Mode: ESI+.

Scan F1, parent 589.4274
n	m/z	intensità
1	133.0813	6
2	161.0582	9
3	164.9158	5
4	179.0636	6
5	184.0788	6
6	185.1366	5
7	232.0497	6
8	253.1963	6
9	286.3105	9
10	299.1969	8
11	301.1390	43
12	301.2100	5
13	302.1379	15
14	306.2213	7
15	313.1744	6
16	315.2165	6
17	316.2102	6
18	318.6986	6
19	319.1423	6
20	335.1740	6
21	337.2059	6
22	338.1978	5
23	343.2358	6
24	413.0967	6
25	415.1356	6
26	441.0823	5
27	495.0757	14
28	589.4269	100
Tentative composition C30H62NaO9+. This ion alone may not settle the call. Retention time: 468 s.

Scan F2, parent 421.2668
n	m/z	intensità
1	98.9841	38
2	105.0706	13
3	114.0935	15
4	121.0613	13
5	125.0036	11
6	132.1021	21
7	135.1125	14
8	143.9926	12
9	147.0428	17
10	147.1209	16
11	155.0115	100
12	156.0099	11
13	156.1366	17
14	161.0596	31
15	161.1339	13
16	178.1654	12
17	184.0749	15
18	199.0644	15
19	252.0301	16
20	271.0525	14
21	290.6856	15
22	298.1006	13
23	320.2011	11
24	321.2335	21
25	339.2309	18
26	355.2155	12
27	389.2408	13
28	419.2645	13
Precursor loses CH4O to 389.2408. Small ions: 132.1021 C6H14NO2+, 105.0706 C8H9+. Retention time: 462 s.

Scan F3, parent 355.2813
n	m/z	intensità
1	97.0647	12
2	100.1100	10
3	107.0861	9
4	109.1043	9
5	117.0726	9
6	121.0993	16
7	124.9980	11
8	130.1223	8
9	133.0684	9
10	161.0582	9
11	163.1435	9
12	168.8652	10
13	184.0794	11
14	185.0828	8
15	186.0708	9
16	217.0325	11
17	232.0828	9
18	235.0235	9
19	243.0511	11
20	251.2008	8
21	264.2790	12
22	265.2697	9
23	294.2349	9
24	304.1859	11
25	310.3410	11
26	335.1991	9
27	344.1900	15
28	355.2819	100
Tentative composition C21H39O4+. Retention time: 455 s.

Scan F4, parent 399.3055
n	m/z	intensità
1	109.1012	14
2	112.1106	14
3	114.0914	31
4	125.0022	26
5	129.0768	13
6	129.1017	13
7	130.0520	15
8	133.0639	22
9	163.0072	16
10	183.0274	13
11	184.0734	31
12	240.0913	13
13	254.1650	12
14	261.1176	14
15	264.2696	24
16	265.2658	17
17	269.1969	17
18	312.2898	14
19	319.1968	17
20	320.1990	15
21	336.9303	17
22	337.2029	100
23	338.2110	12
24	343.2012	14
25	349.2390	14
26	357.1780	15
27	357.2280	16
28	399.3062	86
Small ions: 114.0914 C6H12NO+, 112.1106 C7H14N+, 109.1012 C8H13+. Retention time: 441 s.

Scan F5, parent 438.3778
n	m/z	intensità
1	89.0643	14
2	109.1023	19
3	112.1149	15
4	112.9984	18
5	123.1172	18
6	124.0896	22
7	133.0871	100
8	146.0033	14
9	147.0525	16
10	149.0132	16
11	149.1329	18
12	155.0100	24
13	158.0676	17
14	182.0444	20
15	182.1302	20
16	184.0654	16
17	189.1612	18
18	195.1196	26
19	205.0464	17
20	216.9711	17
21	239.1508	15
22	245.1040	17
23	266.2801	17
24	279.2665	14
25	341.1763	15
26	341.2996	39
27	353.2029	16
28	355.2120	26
Small ions: 149.1329 C11H17+, 123.1172 C9H15+. Retention time: 452 s.

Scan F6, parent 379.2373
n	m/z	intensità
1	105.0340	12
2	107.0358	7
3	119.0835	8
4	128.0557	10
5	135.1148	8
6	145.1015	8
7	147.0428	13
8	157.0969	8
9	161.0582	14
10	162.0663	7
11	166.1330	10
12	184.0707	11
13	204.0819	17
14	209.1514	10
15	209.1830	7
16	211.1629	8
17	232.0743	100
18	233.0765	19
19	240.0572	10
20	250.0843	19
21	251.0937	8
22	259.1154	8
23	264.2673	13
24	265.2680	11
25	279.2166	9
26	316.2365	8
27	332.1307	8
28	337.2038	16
Tentative composition C24H31N2O2+. Much of the strong signal is not assigned to this ion. Retention time: 486 s.

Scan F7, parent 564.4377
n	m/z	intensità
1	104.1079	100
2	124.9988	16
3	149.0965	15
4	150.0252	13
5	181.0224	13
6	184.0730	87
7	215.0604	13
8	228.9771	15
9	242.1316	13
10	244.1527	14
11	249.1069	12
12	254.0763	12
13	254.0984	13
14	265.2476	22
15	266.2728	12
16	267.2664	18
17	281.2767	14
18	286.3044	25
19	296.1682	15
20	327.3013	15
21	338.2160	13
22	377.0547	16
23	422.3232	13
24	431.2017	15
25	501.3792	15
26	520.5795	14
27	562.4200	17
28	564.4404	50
Tentative composition C30H63NO6P+. Retention time: 501 s.

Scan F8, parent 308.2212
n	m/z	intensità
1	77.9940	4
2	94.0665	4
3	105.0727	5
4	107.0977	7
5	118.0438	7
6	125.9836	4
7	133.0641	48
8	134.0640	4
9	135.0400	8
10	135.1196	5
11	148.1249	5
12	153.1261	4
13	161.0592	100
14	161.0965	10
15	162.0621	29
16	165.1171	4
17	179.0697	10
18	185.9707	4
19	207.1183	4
Tentatively Octinoxate, CCCCC(CC)COC(=O)C=Cc1ccc(OC)cc1 (C18H26O3, [M+NH4]+). (p = 0.57). Retention time: 479 s.
Assigned peaks: 179.0697 = C10H11O3+ | 161.0965 = C11H13O+ | 161.0592 = C10H9O2+ | 153.1261 = C10H17O+ | 133.0641 = C9H9O+
Chance of each structure for C18H26O3 [M+NH4]+: Octinoxate, CCCCC(CC)COC(=O)C=Cc1ccc(OC)cc1 (0.57) | octan-3-yl 3-(4-methoxyphenyl)prop-2-enoate, CCCCCC(CC)OC(=O)C=Cc1ccc(OC)cc1 (0.03) | octyl 3-(4-methoxyphenyl)prop-2-enoate, CCCCCCCCOC(=O)C=Cc1ccc(OC)cc1 (0.03) | other (0.37)

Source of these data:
Sample origin: Homo sapiens
Instrument: maXis
Sample: material: cystic fibrosis sputum; treatment: uncultured sputum; clinical group: cystic fibrosis
Dataset: WinCF pH Experiment Dec 2015
Tags: Cystic Fibrosis
MassIVE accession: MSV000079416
